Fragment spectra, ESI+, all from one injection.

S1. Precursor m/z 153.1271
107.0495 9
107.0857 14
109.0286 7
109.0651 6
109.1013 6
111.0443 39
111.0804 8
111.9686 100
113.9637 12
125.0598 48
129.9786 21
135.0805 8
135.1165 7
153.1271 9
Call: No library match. No confident formula. Fragments with one fitting formula: 135.1165 C10H15+, 111.0804 C7H11O+, 109.1013 C8H13+, 109.0651 C7H9O+, 107.0857 C8H11+. Elutes at 0.5 min.

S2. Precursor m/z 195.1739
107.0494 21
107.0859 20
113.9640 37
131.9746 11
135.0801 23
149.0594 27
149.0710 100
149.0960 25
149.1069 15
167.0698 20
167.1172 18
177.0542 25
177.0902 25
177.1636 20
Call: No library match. No confident formula. Fragments with one fitting formula: 107.0859 C8H11+. Elutes at 0.5 min.

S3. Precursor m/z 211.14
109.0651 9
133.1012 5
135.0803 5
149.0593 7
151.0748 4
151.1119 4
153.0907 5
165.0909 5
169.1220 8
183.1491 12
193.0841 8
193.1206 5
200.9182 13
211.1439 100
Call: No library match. No confident formula. Elutes at 0.8 min.

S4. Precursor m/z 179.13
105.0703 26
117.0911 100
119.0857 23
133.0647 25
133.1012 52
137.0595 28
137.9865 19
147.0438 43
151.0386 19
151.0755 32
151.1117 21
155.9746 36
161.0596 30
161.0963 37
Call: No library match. No confident formula. Fragments with one fitting formula: 151.1117 C10H15O+, 133.1012 C10H13+, 119.0857 C9H11+, 105.0703 C8H9+. Elutes at 0.8 min.

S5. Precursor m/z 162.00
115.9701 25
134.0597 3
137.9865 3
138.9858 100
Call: Likely inorganic or metal-containing ion. Estimated probability 0.80. Elutes at 0.8 min.

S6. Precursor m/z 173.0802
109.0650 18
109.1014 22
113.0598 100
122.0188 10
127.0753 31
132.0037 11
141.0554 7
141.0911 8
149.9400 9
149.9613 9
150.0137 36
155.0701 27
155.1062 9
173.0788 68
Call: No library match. No confident formula. Fragments with one fitting formula: 155.0701 C8H11O3+, 141.0911 C8H13O2+, 127.0753 C7H11O2+, 113.0598 C6H9O2+, 109.0650 C7H9O+. Elutes at 0.9 min.

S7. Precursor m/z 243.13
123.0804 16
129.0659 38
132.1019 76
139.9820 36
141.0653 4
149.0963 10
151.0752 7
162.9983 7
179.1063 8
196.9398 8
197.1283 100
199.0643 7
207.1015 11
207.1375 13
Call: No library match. No confident formula. Fragments with one fitting formula: 132.1019 C6H14NO2+. Elutes at 1.2 min.

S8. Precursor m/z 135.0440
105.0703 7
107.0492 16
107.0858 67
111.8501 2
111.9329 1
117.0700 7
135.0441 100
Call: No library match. No confident formula. Fragments with one fitting formula: 107.0492 C7H7O+. Elutes at 1.2 min.

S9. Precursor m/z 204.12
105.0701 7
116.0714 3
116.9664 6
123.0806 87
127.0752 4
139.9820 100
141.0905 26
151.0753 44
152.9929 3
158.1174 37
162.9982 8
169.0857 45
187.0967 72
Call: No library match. No confident formula. Elutes at 1.2 min.

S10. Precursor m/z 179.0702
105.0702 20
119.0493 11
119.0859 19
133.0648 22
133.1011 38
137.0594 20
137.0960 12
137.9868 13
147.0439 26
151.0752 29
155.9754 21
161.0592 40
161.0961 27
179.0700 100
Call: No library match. No confident formula. Fragments with one fitting formula: 119.0859 C9H11+, 105.0702 C8H9+. Elutes at 1.3 min.

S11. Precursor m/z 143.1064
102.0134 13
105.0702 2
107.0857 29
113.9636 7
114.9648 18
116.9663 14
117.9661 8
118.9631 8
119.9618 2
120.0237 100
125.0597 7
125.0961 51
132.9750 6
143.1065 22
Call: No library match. No confident formula. Fragments with one fitting formula: 125.0961 C8H13O+. Elutes at 1.4 min.

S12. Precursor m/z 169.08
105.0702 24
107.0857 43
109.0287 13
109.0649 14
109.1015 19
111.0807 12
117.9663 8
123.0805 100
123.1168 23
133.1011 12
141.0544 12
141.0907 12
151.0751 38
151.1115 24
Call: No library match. No confident formula. Fragments with one fitting formula: 109.1015 C8H13+, 107.0857 C8H11+, 105.0702 C8H9+. Elutes at 1.5 min.

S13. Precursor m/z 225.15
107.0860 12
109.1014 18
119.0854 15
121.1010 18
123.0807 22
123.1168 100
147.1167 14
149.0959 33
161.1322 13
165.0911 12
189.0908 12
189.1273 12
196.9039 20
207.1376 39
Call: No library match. No confident formula. Fragments with one fitting formula: 165.0911 C10H13O2+, 161.1322 C12H17+, 149.0959 C10H13O+, 147.1167 C11H15+, 123.1168 C9H15+, 123.0807 C8H11O+, 119.0854 C9H11+, 109.1014 C8H13+, 107.0860 C8H11+. Elutes at 1.6 min.

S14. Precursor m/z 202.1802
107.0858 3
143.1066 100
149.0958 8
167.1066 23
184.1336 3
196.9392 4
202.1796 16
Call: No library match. No confident formula. Fragments with one fitting formula: 143.1066 C8H15O2+. Elutes at 2.0 min.

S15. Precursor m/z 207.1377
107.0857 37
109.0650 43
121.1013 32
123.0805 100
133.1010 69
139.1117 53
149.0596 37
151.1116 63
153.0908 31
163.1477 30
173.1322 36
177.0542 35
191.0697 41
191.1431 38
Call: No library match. No confident formula. Fragments with one fitting formula: 173.1322 C13H17+, 163.1477 C12H19+, 151.1116 C10H15O+, 139.1117 C9H15O+, 133.1010 C10H13+, 123.0805 C8H11O+, 109.0650 C7H9O+, 107.0857 C8H11+. Elutes at 2.0 min.

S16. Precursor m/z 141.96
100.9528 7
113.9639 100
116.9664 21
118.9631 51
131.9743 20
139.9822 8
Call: Likely inorganic or metal-containing ion. Estimated probability 0.80. Elutes at 2.1 min.

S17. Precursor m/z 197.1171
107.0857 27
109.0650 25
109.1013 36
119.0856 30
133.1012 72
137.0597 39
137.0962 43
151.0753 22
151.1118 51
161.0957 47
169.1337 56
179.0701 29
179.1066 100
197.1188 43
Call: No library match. No confident formula. Fragments with one fitting formula: 151.1118 C10H15O+, 137.0962 C9H13O+, 137.0597 C8H9O2+, 133.1012 C10H13+, 119.0856 C9H11+, 109.1013 C8H13+, 109.0650 C7H9O+, 107.0857 C8H11+. Elutes at 2.2 min.

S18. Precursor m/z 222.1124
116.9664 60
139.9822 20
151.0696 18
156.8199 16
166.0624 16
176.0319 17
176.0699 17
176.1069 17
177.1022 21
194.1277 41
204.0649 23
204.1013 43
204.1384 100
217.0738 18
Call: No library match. No confident formula. Elutes at 2.2 min.

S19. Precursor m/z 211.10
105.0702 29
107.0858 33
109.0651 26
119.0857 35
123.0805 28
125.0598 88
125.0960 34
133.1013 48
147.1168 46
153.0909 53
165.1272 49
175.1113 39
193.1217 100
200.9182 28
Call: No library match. No confident formula. Fragments with one fitting formula: 147.1168 C11H15+, 133.1013 C10H13+, 119.0857 C9H11+, 107.0858 C8H11+, 105.0702 C8H9+. Elutes at 2.2 min.

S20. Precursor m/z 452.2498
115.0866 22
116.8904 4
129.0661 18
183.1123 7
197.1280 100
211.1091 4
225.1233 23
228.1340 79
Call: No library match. No confident formula. Fragments with one fitting formula: 129.0661 C5H9N2O2+, 115.0866 C5H11N2O+. Elutes at 2.3 min.

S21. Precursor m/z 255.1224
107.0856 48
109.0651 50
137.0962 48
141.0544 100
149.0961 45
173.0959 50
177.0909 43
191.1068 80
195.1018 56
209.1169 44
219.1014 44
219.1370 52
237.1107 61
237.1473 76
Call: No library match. No confident formula. Fragments with one fitting formula: 149.0961 C10H13O+, 141.0544 C7H9O3+, 137.0962 C9H13O+, 109.0651 C7H9O+, 107.0856 C8H11+. Elutes at 2.3 min.

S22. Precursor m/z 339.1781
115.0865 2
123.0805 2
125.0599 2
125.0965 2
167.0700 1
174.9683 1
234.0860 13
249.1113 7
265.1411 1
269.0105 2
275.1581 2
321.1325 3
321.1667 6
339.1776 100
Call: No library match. No confident formula. Fragments with one fitting formula: 125.0965 C8H13O+, 125.0599 C7H9O2+, 123.0805 C8H11O+, 115.0865 C5H11N2O+. Elutes at 2.4 min.

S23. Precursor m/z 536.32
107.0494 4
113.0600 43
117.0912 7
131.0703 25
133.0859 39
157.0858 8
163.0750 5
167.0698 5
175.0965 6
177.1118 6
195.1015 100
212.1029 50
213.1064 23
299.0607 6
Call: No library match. No confident formula. Fragments with one fitting formula: 157.0858 C8H13O3+, 133.0859 C6H13O3+, 131.0703 C6H11O3+, 117.0912 C6H13O2+, 113.0600 C6H9O2+. Often a marker: 133.0859 (polyethylene glycol unit); isomers are possible. Elutes at 2.4 min.

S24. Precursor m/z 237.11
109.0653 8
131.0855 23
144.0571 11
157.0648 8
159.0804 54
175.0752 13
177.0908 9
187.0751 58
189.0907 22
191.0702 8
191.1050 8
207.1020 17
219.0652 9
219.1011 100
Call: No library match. No confident formula. Fragments with one fitting formula: 109.0653 C7H9O+. Elutes at 2.4 min.

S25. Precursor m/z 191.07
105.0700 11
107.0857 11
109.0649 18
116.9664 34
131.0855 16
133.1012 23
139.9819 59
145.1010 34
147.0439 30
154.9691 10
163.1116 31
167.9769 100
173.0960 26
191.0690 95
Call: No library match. No confident formula. Fragments with one fitting formula: 131.0855 C10H11+, 109.0649 C7H9O+, 107.0857 C8H11+, 105.0700 C8H9+. Elutes at 2.8 min.

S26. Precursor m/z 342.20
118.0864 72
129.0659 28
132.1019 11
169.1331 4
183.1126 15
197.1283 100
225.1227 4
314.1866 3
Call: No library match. No confident formula. Fragments with one fitting formula: 132.1019 C6H14NO2+, 129.0659 C5H9N2O2+, 118.0864 C5H12NO2+. Elutes at 2.8 min.

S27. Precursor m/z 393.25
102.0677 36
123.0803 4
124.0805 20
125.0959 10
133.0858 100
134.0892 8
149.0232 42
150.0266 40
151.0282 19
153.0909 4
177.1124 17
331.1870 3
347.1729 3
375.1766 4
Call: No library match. No confident formula. Fragments with one fitting formula: 133.0858 C6H13O3+, 125.0959 C8H13O+. Often a marker: 133.0858 (polyethylene glycol unit); isomers are possible. Elutes at 2.9 min.

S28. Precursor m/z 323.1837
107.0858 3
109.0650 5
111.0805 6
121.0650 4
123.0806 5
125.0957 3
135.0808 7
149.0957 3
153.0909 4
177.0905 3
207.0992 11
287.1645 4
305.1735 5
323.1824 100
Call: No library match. No confident formula. Fragments with one fitting formula: 149.0957 C10H13O+, 135.0808 C9H11O+, 125.0957 C8H13O+, 123.0806 C8H11O+, 121.0650 C8H9O+, 111.0805 C7H11O+, 109.0650 C7H9O+, 107.0858 C8H11+. Elutes at 3.0 min.

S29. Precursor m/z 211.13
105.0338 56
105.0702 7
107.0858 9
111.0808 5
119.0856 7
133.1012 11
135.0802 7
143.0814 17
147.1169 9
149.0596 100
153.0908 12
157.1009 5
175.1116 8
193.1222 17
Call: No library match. No confident formula. Fragments with one fitting formula: 143.0814 C6H11N2O2+, 135.0802 C9H11O+. Elutes at 3.0 min.

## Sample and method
Organisms in the study include: Homo sapiens, Felis catus
Instrument: qExactive
Sample: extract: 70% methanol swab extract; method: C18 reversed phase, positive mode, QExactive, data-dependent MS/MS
Dataset: Fermentation Festival Samples GNPS
Tags: Fermentation
Repository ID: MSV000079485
